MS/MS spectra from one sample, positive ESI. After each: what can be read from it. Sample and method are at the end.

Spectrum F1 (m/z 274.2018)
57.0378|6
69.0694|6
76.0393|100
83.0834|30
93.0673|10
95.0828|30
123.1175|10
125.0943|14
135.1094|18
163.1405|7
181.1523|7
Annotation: C14H28NO4+; most likely C14H27NO4 as [M+H]+. No structure assigned. Likely class: Carboxylic acids and derivatives. This scan alone may not settle the call. RT = 22.7 min.
Ranked candidates for C14H27NO4 [M+H]+: 0.07 2-(9-hydroxydodecanoylamino)acetic acid, CCCC(O)CCCCCCCC(=O)NCC(=O)O | 0.06 3-hydroxylauroyl glycine, CCCCCCCCCC(O)CC(=O)NCC(=O)O (in silico) | 0.05 2-(11-hydroxydodecanoylamino)acetic acid, CC(O)CCCCCCCCCC(=O)NCC(=O)O | 0.03 2-(10-hydroxydodecanoylamino)acetic acid, CCC(O)CCCCCCCCC(=O)NCC(=O)O | 0.79 something else
Fragment ions: 123.1175: C9H15+ (C5H13NO4 lost) | 76.0393: C2H6NO2+ (C12H22O2 lost) | 69.0694: C5H9+

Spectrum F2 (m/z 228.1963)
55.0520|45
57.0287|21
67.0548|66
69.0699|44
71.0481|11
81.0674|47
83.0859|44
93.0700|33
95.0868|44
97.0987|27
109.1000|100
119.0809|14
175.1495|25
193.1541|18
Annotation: Composition C13H26NO2+; not identified further. This scan alone may not settle the call. RT = 22.8 min.
Fragment ions: 109.1000: C8H13+ (C5H13NO2 lost) | 93.0700: C7H9+ (C6H17NO2 lost) | 83.0859: C6H11+ (C7H15NO2 lost) | 71.0481: C4H7O+ (C9H19NO lost) | 69.0699: C5H9+ (C8H17NO2 lost) | 67.0548: C5H7+ (C8H19NO2 lost)

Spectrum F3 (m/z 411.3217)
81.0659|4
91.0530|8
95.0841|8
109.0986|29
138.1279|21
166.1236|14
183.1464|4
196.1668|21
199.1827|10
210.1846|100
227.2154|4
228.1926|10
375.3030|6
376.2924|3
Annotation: Tentative composition C23H43N2O4+. This scan alone may not settle the call. RT = 22.8 min.
Fragment ions: 210.1846: C13H24NO+ | 138.1279: C9H16N+ | 95.0841: C7H11+ | 91.0530: C7H7+

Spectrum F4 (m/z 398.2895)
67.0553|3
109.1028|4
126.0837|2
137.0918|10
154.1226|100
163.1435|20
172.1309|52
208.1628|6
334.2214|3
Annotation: Tentative composition C22H40NO5+. This scan alone may not settle the call. RT = 23.9 min.
Fragment ions: 154.1226: C9H16NO+

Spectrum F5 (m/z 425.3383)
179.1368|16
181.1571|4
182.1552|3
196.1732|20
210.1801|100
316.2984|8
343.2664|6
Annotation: Tentative composition C24H45N2O4+. This scan alone may not settle the call. Much of the strong signal is not assigned to this ion. RT = 23.9 min

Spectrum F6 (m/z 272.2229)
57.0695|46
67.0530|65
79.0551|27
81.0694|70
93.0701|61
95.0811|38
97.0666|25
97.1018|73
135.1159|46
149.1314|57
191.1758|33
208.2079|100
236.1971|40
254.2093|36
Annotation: Composition C15H30NO3+; not identified further. RT = 24.5 min.
Fragment ions: 254.2093: C15H28NO2+ (H2O lost) | 149.1314: C11H17+ (C4H13NO3 lost) | 135.1159: C10H15+ (C5H15NO3 lost) | 97.1018: C7H13+ (C8H17NO3 lost) | 93.0701: C7H9+ (C8H21NO3 lost) | 81.0694: C6H9+ (C9H21NO3 lost) | 79.0551: C6H7+ (C9H23NO3 lost) | 67.0530: C5H7+ | 57.0695: C4H9+

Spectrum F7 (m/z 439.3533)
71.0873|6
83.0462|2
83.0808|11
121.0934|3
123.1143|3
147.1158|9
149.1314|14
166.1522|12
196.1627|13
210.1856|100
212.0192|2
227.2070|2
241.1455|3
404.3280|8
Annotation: Tentative composition C25H47N2O4+. This scan alone may not settle the call. RT = 24.8 min.
Fragment ions: 210.1856: C13H24NO+ | 149.1314: C11H17+ | 147.1158: C11H15+

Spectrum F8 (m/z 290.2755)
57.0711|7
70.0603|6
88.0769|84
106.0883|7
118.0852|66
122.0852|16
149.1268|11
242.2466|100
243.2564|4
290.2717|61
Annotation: Formula: undetermined. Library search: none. RT = 25.1 min

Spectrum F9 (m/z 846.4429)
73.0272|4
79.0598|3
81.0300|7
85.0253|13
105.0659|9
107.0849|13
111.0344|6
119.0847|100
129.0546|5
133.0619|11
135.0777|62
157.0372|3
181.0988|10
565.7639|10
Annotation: By mass alone: 119.0847 C9H11+, 107.0849 C8H11+. Formula: undetermined. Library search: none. RT = 25.1 min

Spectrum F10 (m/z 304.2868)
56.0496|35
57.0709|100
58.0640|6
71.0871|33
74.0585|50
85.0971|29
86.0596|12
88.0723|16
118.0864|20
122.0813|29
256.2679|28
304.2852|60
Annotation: C17H38NO3+; most likely C17H37NO3 as [M+H]+. No structure assigned. RT = 25.1 min.
Ranked candidates for C17H37NO3 [M+H]+: 0.49 N,N-bis(2-hydroxyethyl)tridecan-1-amine oxide, CCCCCCCCCCCCC[N+]([O-])(CCO)CCO | 0.51 something else
Fragment ions: 304.2852: C17H38NO3+ precursor | 122.0813: C4H12NO3+ (C13H26 lost) | 118.0864: C5H12NO2+ (C12H26O lost) | 86.0596: C4H8NO+ | 58.0640: C3H8N+ | 57.0709: C4H9+ | 56.0496: C3H6N+

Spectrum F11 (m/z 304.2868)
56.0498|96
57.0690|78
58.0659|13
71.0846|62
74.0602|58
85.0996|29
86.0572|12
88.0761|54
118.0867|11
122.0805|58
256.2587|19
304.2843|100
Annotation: C17H38NO3+; most likely C17H37NO3 as [M+H]+. No structure assigned. RT = 25.1 min.
Ranked candidates for C17H37NO3 [M+H]+: 0.49 N,N-bis(2-hydroxyethyl)tridecan-1-amine oxide, CCCCCCCCCCCCC[N+]([O-])(CCO)CCO | 0.51 something else
Fragment ions: 304.2843: C17H38NO3+ precursor | 122.0805: C4H12NO3+ (C13H26 lost) | 118.0867: C5H12NO2+ (C12H26O lost) | 88.0761: C4H10NO+ | 74.0602: C3H8NO+ | 71.0846: C5H11+ | 58.0659: C3H8N+ | 57.0690: C4H9+ | 56.0498: C3H6N+

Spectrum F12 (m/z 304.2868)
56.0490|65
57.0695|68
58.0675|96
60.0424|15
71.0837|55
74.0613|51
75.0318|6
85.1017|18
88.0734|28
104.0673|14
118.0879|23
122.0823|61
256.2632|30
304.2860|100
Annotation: Composition C17H38NO3+; not identified further. This scan alone may not settle the call. RT = 25.3 min

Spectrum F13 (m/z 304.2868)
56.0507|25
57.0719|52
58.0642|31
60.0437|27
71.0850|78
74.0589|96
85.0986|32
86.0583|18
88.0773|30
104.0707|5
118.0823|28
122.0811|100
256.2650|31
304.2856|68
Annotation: [M+H]+ of C17H37NO3; a weak lead is N,N-bis(2-hydroxyethyl)tridecan-1-amine oxide, CCCCCCCCCCCCC[N+]([O-])(CCO)CCO or something close to it. RT = 25.3 min.
Ranked candidates for C17H37NO3 [M+H]+: 0.51 N,N-bis(2-hydroxyethyl)tridecan-1-amine oxide, CCCCCCCCCCCCC[N+]([O-])(CCO)CCO | 0.03 CCCCCCCCCCCC(C)[N+]([O-])(CCO)CCO (in silico) | 0.46 something else
Fragment ions: 304.2856: C17H38NO3+ precursor | 122.0811: C4H12NO3+ (C13H26 lost) | 104.0707: C4H10NO2+ | 74.0589: C3H8NO+ | 71.0850: C5H11+ | 60.0437: C2H6NO+ | 58.0642: C3H8N+

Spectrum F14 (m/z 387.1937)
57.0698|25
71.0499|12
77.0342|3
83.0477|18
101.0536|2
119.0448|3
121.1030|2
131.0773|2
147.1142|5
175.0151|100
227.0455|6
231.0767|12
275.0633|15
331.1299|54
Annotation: Tentative composition C21H27N2O5+. RT = 25.3 min.
Fragment ions: 331.1299: C17H19N2O5+ (C4H8 lost) | 231.0767: C12H11N2O3+ (C9H16O2 lost) | 227.0455: C12H7N2O3+ (C9H20O2 lost) | 83.0477: C5H7O+ | 71.0499: C4H7O+ | 57.0698: C4H9+

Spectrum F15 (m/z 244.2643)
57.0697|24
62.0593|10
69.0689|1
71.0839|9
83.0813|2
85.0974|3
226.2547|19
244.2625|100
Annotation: Tentative composition C15H34NO+. This spectrum alone may not be enough to confirm it. RT = 25.4 min.
Fragment ions: 244.2625: C15H34NO+ precursor | 69.0689: C5H9+ (C10H25NO lost) | 62.0593: C2H8NO+ (C13H26 lost) | 57.0697: C4H9+ (C11H25NO lost)

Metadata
Species: Vibrio cholerae
Instrument: 6530A Q-TOF LC/MS
Study design: Untargeted metabolomics of Vibrio cholerae grown as planktonic cells or biofilm and exposed to a sublethal dose of silver nanoparticles or left unexposed. The design has four groups (growth mode by AgNP exposure) to test whether the metabolic response depends on growth mode.
Strain: O1 El Tor A1552 smooth variant
Medium: Lysogeny Broth
Study: Vibrio cholerae in planktonic and biofilm growth modes exposed to Ag nanoparticles
Tags: vibrio cholerae, silver nanoparticles, planktonic, biofilm
